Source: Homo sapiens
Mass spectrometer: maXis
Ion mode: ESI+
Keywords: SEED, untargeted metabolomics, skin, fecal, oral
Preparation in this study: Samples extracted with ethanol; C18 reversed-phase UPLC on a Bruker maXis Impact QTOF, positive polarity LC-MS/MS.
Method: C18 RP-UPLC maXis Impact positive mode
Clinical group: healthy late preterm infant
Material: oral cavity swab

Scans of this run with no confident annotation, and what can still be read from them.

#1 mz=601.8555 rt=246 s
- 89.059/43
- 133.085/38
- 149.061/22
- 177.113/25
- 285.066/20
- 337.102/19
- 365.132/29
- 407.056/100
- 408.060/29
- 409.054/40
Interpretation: By mass alone: 89.059 C4H9O2+. Possible markers: 89.059 (polyethylene glycol unit). No formula scored well. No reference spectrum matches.

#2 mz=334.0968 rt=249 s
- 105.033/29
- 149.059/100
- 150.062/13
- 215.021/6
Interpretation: No formula scored well. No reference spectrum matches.

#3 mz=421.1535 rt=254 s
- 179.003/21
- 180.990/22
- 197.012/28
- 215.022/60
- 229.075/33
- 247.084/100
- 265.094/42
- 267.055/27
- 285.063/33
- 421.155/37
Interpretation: Formula candidates: C19H25N4O5S+ 0.10. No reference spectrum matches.
